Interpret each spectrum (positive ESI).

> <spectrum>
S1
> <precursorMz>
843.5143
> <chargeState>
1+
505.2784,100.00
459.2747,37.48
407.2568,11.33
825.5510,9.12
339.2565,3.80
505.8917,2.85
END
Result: Ion formula probably C46H77NaO10P+. This scan alone may not settle the call. Retention time: 2548 s.

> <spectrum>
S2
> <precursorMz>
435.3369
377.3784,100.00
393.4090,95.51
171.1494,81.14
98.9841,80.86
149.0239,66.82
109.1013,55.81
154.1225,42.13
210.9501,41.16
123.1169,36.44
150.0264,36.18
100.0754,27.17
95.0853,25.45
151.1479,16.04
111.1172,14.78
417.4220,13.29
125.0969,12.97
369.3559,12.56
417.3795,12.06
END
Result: Fragments with one fitting formula: 171.1494 C9H19N2O+, 151.1479 C11H19+, 125.0969 C8H13O+, 123.1169 C9H15+, 111.1172 C8H15+, 109.1013 C8H13+, 95.0853 C7H11+. No formula scored well. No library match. Retention time: 2548 s.

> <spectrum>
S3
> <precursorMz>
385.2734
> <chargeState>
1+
385.2739,100.00 (precursor)
212.2377,87.21
91.0540,74.86 (C7H7+)
93.0698,72.19 (C7H9+)
119.0857,59.54 (C9H11+)
105.0699,55.96 (C8H9+)
131.0858,55.68 (C10H11+)
107.0856,48.83 (C8H11+)
95.0855,45.30 (C7H11+)
133.1015,40.05 (C10H13+)
117.0700,38.81 (C9H9+)
145.1016,37.33 (C11H13+)
121.1013,26.17 (C9H13+)
159.1172,24.83 (C12H15+)
366.3791,23.25
147.1172,19.85 (C11H15+)
109.1012,18.12 (C8H13+)
143.0859,17.64 (C11H11+)
END
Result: The ion is C25H37O3+. Retention time: 2552 s.

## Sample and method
Organism or sample type: Homo sapiens
Acquired on: LTQ Orbitrap Velos
This injection: time: 7 hours; material: Calu-3 2B4 cells; treatment: icMERS-CoV infection; method: lipidomics, positive mode
Study: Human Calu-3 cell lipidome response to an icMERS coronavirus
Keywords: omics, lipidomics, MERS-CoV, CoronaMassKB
